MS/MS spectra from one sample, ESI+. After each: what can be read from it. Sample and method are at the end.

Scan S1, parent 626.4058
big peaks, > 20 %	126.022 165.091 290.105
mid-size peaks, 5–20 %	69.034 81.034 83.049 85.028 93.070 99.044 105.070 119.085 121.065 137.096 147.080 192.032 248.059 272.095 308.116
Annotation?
Tentative formulas, best first: C34H60NO7S+ (score 0.09, explains 100%). Fragments with one fitting formula: 137.096 C9H13O+, 121.065 C8H9O+, 119.085 C9H11+, 105.070 C8H9+, 99.044 C5H7O2+, 93.070 C7H9+, 85.028 C4H5O2+, 83.049 C5H7O+, 81.034 C5H5O+, 69.034 C4H5O+. Retention 6.1 min.

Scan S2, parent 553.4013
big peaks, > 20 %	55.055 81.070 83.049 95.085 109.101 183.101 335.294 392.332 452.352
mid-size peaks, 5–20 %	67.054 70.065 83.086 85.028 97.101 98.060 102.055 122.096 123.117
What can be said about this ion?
Ion C34H53N2O4+, likely [M+H]+ of C34H52N2O4; structure open. (p = 0.85). Retention 6.3 min.
Fragment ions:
55.055: C4H7+
67.054: C5H7+
70.065: C4H8N+
81.070: C6H9+
83.049: C5H7O+
83.086: C6H11+
85.028: C4H5O2+
95.085: C7H11+
97.101: C7H13+
98.060: C5H8NO+
102.055: C4H8NO2+
109.101: C8H13+
122.096: C8H12N+
183.101: C10H15O3+
335.294: C22H39O2+
392.332: C28H42N+
452.352: C30H46NO2+

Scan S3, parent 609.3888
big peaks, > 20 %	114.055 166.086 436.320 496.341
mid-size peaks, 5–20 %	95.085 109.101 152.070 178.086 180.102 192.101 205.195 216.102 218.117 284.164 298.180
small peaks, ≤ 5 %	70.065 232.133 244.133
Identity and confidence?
Ion C36H53N2O6+, likely [M+H]+ of C36H52N2O6; structure open. (p = 0.78). Retention 6.2 min.
Fragment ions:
95.085: C7H11+
109.101: C8H13+
114.055: C5H8NO2+
152.070: C8H10NO2+
166.086: C9H12NO2+
178.086: C10H12NO2+
180.102: C10H14NO2+
192.101: C11H14NO2+
205.195: C15H25+
216.102: C13H14NO2+
218.117: C13H16NO2+
232.133: C14H18NO2+
284.164: C18H22NO2+
298.180: C19H24NO2+
436.320: C29H42NO2+
496.341: C31H46NO4+

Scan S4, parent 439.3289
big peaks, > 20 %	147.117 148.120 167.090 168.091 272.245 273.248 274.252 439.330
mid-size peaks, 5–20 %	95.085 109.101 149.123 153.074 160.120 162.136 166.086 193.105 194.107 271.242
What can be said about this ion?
Fragments with one fitting formula: 147.117 C11H15+, 109.101 C8H13+, 95.085 C7H11+. Retention 6.1 min.

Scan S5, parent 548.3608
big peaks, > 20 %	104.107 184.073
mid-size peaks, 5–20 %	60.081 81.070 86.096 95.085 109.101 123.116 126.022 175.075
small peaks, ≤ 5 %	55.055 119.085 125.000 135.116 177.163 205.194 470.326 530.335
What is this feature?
Fragments with one fitting formula: 109.101 C8H13+, 104.107 C5H14NO+, 95.085 C7H11+, 86.096 C5H12N+, 81.070 C6H9+, 60.081 C3H10N+. Retention 6.0 min.

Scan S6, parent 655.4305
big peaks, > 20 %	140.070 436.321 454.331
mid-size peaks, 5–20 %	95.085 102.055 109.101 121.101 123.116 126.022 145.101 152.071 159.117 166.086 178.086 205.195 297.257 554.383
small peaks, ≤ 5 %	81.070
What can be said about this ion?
Ion formula probably C38H59N2O7+. (p = 0.61). Retention 6.2 min.
Fragment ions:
81.070: C6H9+
95.085: C7H11+
102.055: C4H8NO2+
109.101: C8H13+
140.070: C7H10NO2+
145.101: C11H13+
152.071: C8H10NO2+
159.117: C12H15+
166.086: C9H12NO2+
178.086: C10H12NO2+
205.195: C15H25+
297.257: C22H33+
436.321: C29H42NO2+
454.331: C29H44NO3+
554.383: C34H52NO5+

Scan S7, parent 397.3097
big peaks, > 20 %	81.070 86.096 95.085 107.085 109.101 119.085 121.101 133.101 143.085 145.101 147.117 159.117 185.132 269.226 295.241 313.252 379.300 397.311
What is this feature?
Fragments with one fitting formula: 159.117 C12H15+, 147.117 C11H15+, 145.101 C11H13+, 143.085 C11H11+, 119.085 C9H11+, 109.101 C8H13+, 107.085 C8H11+, 95.085 C7H11+, 86.096 C5H12N+, 81.070 C6H9+. Retention 6.0 min.

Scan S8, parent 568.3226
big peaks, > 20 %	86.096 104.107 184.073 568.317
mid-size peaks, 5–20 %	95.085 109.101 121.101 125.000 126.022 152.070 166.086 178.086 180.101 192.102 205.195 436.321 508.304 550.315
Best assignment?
Tentatively the lipid PC 18:1;O2 (C26H50NO10P, [M+H]+). (p = 0.58). Retention 6.3 min.
Fragment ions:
86.096: C5H12N+
95.085: C7H11+
104.107: C5H14NO+
109.101: C8H13+
125.000: C2H6O4P+
152.070: C8H10NO2+
166.086: C9H12NO2+
178.086: C10H12NO2+
180.101: C10H14NO2+
184.073: C5H15NO4P+
192.102: C11H14NO2+
205.195: C15H25+
508.304: C24H47NO8P+ (loss of C2H4O2)
550.315: C26H49NO9P+ (loss of H2O)
568.317: C26H51NO10P+ precursor

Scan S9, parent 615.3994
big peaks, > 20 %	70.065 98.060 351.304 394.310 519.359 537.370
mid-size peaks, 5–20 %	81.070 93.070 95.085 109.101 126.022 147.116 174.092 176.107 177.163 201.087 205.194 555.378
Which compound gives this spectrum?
Ion C35H55N2O7+, likely [M+H]+ of C35H54N2O7; structure open. (p = 0.70). Retention 6.3 min.
Chance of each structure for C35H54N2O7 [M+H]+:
COC(=O)C=C1CC2CC(=O)OC(C=CCCCCNC(=O)N3CCCC3)C(C)C=CC(C)CC3CCCC(CC(C1)O2)O3 (0.10)
something else (0.90)
Fragment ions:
70.065: C4H8N+
81.070: C6H9+
93.070: C7H9+
95.085: C7H11+
98.060: C5H8NO+
109.101: C8H13+
147.116: C11H15+
174.092: C11H12NO+
176.107: C11H14NO+
177.163: C13H21+
201.087: C8H13N2O4+
205.194: C15H25+
351.304: C26H39+
394.310: C27H40NO+
519.359: C33H47N2O3+ (loss of C2H8O4)
537.370: C33H49N2O4+ (loss of C2H6O3)
555.378: C33H51N2O5+ (loss of C2H4O2)

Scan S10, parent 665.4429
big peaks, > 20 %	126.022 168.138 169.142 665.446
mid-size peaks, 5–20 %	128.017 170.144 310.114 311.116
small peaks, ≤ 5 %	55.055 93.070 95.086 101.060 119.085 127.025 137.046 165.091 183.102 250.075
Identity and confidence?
Fragments with one fitting formula: 168.138 C10H18NO+, 55.055 C4H7+. Retention 6.3 min.

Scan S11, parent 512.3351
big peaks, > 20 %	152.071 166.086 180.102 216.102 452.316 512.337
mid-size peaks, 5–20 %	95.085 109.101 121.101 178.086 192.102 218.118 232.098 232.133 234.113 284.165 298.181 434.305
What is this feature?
Tentative formulas, best first: C31H46NO5+ (score 0.31, explains 96%). Fragments with one fitting formula: 152.071 C8H10NO2+, 109.101 C8H13+, 95.085 C7H11+. Retention 6.1 min.

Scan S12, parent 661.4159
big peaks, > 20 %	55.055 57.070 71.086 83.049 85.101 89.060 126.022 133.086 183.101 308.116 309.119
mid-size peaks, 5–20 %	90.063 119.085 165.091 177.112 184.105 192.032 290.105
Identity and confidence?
Fragments with one fitting formula: 119.085 C9H11+, 89.060 C4H9O2+, 85.101 C6H13+, 83.049 C5H7O+, 71.086 C5H11+, 57.070 C4H9+, 55.055 C4H7+. Retention 6.3 min.

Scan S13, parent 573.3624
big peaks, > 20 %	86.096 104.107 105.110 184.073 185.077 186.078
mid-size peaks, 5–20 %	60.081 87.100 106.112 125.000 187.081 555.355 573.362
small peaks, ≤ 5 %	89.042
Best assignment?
Fragments with one fitting formula: 104.107 C5H14NO+, 86.096 C5H12N+, 60.081 C3H10N+. Retention 6.2 min.

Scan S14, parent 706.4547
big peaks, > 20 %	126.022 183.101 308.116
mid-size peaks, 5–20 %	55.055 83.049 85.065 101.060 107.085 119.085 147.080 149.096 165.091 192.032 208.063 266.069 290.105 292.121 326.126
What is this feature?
Tentative formulas, best first: C36H68NO10S+ (score 0.65, explains 100%). Under C36H68NO10S+: fragment formulas: 326.126 C12H24NO7S+, 308.116 C12H22NO6S+, 292.121 C12H22NO5S+, 290.105 C12H20NO5S+, 266.069 C9H16NO6S+, 208.063 C7H14NO4S+, 192.032 C6H10NO4S+, 183.101 C10H15O3+, 165.091 C10H13O2+, 149.096 C10H13O+, 147.080 C10H11O+, 119.085 C9H11+, 107.085 C8H11+, 101.060 C5H9O2+, 85.065 C5H9O+, 83.049 C5H7O+, 55.055 C4H7+. Retention 6.2 min.

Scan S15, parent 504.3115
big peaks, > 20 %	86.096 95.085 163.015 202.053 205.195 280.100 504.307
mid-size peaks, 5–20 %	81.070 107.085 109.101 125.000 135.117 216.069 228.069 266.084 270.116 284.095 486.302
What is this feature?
Losses from the precursor: H2O to 486.302. Fragments with one fitting formula: 109.101 C8H13+, 107.085 C8H11+, 95.085 C7H11+, 86.096 C5H12N+, 81.070 C6H9+. Retention 6.3 min.

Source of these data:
Source given for the study: environmental samples
Acquired on: Q Exactive
Run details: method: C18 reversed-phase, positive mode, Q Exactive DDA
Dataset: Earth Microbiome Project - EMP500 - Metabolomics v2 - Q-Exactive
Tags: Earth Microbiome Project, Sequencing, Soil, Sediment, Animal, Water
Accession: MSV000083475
